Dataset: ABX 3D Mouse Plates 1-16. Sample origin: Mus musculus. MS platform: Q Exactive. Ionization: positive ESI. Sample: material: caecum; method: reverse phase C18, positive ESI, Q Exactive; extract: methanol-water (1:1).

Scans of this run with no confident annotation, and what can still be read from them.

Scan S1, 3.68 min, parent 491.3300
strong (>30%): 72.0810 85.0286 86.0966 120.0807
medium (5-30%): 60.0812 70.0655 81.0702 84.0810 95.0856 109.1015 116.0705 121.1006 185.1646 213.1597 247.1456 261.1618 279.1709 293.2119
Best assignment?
Low-mass fragments fit 121.1006 C9H13+, 120.0807 C8H10N+, 116.0705 C5H10NO2+, 109.1015 C8H13+, 95.0856 C7H11+, 86.0966 C5H12N+, 85.0286 C4H5O2+, 84.0810 C5H10N+, 81.0702 C6H9+, 72.0810 C4H10N+, 70.0655 C4H8N+, 60.0812 C3H10N+. Often a marker: 120.0807 (phenylalanine immonium), 86.0966 (leucine or isoleucine immonium), 85.0286 (the acylcarnitine marker); isomers are possible. Formula: undetermined. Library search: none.

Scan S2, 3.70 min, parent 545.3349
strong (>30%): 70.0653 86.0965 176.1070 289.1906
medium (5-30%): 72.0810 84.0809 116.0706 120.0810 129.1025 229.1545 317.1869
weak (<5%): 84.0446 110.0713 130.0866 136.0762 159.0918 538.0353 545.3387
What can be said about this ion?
Tentative composition C29H45N4O6+. This scan alone may not settle the call. (p = 0.78).
Annotated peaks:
  545.3387 C29H45N4O6+ (precursor)
  317.1869 C18H25N2O3+
  289.1906 C17H25N2O2+
  229.1545 C11H21N2O3+
  176.1070 C11H14NO+
  159.0918 C10H11N2+
  129.1025 C6H13N2O+
  120.0810 C8H10N+
  116.0706 C5H10NO2+
  110.0713 C5H8N3+
  86.0965 C5H12N+
  84.0809 C5H10N+
  72.0810 C4H10N+
  70.0653 C4H8N+

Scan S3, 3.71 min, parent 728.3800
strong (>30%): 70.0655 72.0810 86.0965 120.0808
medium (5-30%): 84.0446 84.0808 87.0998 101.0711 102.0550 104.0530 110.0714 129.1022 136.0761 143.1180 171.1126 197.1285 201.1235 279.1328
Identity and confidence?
Low-mass fragments fit 143.1180 C7H15N2O+, 136.0761 C8H10NO+, 120.0808 C8H10N+, 110.0714 C5H8N3+, 102.0550 C4H8NO2+, 101.0711 C4H9N2O+, 86.0965 C5H12N+, 84.0808 C5H10N+, 84.0446 C4H6NO+, 72.0810 C4H10N+, 70.0655 C4H8N+. Often a marker: 136.0761 (tyrosine immonium), 120.0808 (phenylalanine immonium), 110.0714 (histidine immonium); isomers are possible. Candidate ion formulas, none certain: C31H58N3O16+ (score 0.18, explains 92%). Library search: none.

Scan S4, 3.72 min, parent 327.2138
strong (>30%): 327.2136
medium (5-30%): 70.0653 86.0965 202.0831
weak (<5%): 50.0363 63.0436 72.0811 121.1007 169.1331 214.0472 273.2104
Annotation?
Low-mass fragments fit 121.1007 C9H13+, 86.0965 C5H12N+, 72.0811 C4H10N+, 70.0653 C4H8N+, 63.0436 C2H7O2+. Often a marker: 86.0965 (leucine or isoleucine immonium), 70.0653 (proline immonium); isomers are possible. Formula: undetermined. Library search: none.

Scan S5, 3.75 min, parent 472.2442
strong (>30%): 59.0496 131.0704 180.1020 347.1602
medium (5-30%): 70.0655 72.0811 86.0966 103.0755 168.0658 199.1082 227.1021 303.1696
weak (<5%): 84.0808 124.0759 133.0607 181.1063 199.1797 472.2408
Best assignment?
Tentative composition C25H34N3O6+. Another ion of the same compound would help confirm this. (p = 0.74).
Annotated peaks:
  472.2408 C25H34N3O6+ (precursor)
  347.1602 C18H23N2O5+
  303.1696 C17H23N2O3+
  227.1021 C10H15N2O4+
  199.1082 C9H15N2O3+
  180.1020 C10H14NO2+
  168.0658 C8H10NO3+
  131.0704 C6H11O3+
  124.0759 C7H10NO+
  103.0755 C5H11O2+
  86.0966 C5H12N+
  72.0811 C4H10N+
  70.0655 C4H8N+
  59.0496 C3H7O+

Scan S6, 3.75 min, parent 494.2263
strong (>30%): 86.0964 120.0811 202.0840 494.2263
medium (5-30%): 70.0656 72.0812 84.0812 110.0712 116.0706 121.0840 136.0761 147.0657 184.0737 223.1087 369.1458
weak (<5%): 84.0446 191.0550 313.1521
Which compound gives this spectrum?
Tentative composition C25H33N3NaO6+. Another ion of the same compound would help confirm this. (p = 0.57).
Annotated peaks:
  494.2263 C25H33N3NaO6+ (precursor)
  202.0840 C10H13NNaO2+
  191.0550 C7H11O6+
  184.0737 C10H11NNaO+
  147.0657 C6H11O4+
  136.0761 C8H10NO+
  120.0811 C8H10N+
  116.0706 C5H10NO2+
  110.0712 C5H8N3+
  86.0964 C5H12N+
  84.0812 C5H10N+
  84.0446 C4H6NO+
  72.0812 C4H10N+
  70.0656 C4H8N+

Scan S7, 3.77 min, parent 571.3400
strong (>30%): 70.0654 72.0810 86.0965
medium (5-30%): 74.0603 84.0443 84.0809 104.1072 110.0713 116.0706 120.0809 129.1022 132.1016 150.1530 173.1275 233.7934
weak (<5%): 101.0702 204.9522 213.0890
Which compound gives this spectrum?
Low-mass fragments fit 120.0809 C8H10N+, 116.0706 C5H10NO2+, 110.0713 C5H8N3+, 104.1072 C5H14NO+, 86.0965 C5H12N+, 84.0809 C5H10N+, 84.0443 C4H6NO+, 74.0603 C3H8NO+, 72.0810 C4H10N+, 70.0654 C4H8N+. Often a marker: 120.0809 (phenylalanine immonium), 110.0713 (histidine immonium), 86.0965 (leucine or isoleucine immonium); isomers are possible. Formula: undetermined. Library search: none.

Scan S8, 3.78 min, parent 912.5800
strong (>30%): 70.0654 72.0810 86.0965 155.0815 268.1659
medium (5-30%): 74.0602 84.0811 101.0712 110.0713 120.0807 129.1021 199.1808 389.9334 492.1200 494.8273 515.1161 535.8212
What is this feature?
Low-mass fragments fit 120.0807 C8H10N+, 110.0713 C5H8N3+, 101.0712 C4H9N2O+, 86.0965 C5H12N+, 84.0811 C5H10N+, 74.0602 C3H8NO+, 72.0810 C4H10N+, 70.0654 C4H8N+. Often a marker: 86.0965 (leucine or isoleucine immonium), 70.0654 (proline immonium); isomers are possible. Formula: undetermined. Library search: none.
